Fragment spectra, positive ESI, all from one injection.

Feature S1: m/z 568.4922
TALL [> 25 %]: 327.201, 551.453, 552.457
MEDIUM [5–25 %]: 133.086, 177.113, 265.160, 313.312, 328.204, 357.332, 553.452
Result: Ion formula probably C34H66NO5+. Another ion of the same compound would help confirm this. RT 478 s.

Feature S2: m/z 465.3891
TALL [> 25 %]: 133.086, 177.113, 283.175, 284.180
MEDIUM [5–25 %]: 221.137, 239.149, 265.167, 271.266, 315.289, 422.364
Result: Ion formula probably C29H53O4+. Possibly formed in the source. Some main peaks are unassigned, so the spectrum may be mixed. RT 407 s.

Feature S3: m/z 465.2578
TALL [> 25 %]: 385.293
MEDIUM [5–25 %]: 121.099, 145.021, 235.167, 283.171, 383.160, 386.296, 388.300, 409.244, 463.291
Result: [M+Na]+ of C20H43O8P; a weak lead is CCCCCCCCCCCCOCCOCCOCCOCCOP(=O)(O)O or something close to it. Another ion of the same compound would help confirm this. Estimated probability 0.60. RT 383 s.
Fragment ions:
- 385.293 = C20H42NaO5+ (HPO3 lost)

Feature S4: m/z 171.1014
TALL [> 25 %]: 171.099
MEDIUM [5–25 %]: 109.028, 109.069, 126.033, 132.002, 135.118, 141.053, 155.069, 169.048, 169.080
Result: Ion formula probably C9H15O3+. A better scan would help confirm this. RT 97 s.

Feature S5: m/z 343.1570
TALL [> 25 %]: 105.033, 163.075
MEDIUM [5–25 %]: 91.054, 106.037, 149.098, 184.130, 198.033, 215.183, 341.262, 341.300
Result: [M+H]+ of C20H22O5; a weak lead is Di(propylene glycol) dibenzoate, CC(COCC(C)OC(=O)c1ccccc1)OC(=O)c1ccccc1 or something close to it. Estimated probability 0.65. RT 271 s.
Chance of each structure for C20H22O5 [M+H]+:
- Di(propylene glycol) dibenzoate, CC(COCC(C)OC(=O)c1ccccc1)OC(=O)c1ccccc1: 0.43
- 2-(2-benzoyloxypropoxy)propyl benzoate, CC(COC(=O)c1ccccc1)OCC(C)OC(=O)c1ccccc1: 0.24
- 3-(3-benzoyloxypropoxy)propyl benzoate, O=C(OCCCOCCCOC(=O)c1ccccc1)c1ccccc1: 0.08
- none of these: 0.25
Fragment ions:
- 163.075 = C10H11O2+
- 105.033 = C7H5O+
- 91.054 = C7H7+

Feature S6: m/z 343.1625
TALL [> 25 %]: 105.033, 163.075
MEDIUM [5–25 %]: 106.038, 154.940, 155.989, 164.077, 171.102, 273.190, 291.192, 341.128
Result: Ion formula probably C19H23N2O4+. A better scan would help confirm this. Estimated probability 0.70. RT 334 s.
Fragment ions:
- 171.102 = C9H15O3+
- 163.075 = C10H11O2+
- 105.033 = C7H5O+

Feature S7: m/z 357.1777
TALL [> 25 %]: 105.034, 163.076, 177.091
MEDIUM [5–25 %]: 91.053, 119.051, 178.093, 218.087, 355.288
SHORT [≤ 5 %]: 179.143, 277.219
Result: Ion formula probably C20H25N2O4+. A better scan would help confirm this. Estimated probability 0.72. RT 382 s.
Fragment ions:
- 179.143 = C12H19O+
- 177.091 = C11H13O2+
- 163.076 = C10H11O2+
- 105.034 = C7H5O+
- 91.053 = C7H7+

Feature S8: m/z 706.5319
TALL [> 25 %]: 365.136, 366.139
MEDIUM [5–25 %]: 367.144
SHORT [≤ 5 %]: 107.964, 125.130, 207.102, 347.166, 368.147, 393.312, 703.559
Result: Ion formula probably C38H77NO8P+. A better scan would help confirm this. RT 476 s.

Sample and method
Source: Homo sapiens
Acquired on: maXis
Study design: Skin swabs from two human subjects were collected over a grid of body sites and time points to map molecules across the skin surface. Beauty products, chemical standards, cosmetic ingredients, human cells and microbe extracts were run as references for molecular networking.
Sample: material: skin swab
Dataset: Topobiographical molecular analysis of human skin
